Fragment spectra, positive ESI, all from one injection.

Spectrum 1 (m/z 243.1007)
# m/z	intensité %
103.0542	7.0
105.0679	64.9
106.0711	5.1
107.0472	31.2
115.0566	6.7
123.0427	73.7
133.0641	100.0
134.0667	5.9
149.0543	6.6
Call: C15H15O3+; most likely C15H14O3 as [M+H]+. No structure assigned. A better scan would help confirm this. Eluted at 4.4 min.
Candidates for C15H14O3 [M+H]+, with the chance of each: Equol, Oc1ccc(C2COc3cc(O)ccc3C2)cc1 0.30; 3-(3-hydroxyphenyl)-3,4-dihydro-2H-1-benzopyran-7-ol, Oc1cccc(C2COc3cc(O)ccc3C2)c1 0.04; other 0.66
Annotated peaks: 103.0542: C8H7+; 123.0427: C7H7O2+; 133.0641: C9H9O+

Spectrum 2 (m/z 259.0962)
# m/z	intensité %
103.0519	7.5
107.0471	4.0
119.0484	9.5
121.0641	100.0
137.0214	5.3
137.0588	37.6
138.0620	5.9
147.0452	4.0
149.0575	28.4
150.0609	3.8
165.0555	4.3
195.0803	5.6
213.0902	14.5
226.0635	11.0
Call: Losses from the precursor: CH2O2 to 213.0902. Ranked ion formulas (unconfirmed): C15H15O4+, score 0.92. Assuming C15H15O4+: peaks explained: 213.0902 C14H13O2+, 195.0803 C14H11O+, 137.0588 C8H9O2+, 121.0641 C8H9O+, 119.0484 C8H7O+. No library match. Eluted at 4.6 min.

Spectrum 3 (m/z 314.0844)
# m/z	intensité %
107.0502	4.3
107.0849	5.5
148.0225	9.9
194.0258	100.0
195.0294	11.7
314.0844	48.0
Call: Small ions: 107.0849 C8H11+. Ranked ion formulas (unconfirmed): C11H15F3NO6+, score 0.18. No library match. Eluted at 4.8 min.

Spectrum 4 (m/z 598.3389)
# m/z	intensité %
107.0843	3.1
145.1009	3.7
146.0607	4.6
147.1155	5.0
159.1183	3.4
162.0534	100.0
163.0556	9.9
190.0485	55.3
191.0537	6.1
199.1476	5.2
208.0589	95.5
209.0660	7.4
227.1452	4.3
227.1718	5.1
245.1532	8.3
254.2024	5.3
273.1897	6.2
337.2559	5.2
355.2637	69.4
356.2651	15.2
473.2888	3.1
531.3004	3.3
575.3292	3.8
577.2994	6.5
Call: No confident formula. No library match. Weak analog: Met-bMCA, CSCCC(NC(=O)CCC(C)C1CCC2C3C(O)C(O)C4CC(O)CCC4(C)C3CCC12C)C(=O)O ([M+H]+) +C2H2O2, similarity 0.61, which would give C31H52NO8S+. Eluted at 5.8 min.

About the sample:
Organism or sample type: Mus musculus
MS platform: maXis
Study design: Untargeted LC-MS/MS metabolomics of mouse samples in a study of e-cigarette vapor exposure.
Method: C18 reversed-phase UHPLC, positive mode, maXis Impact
Extract: methanol
Study: SEED - - E-cig
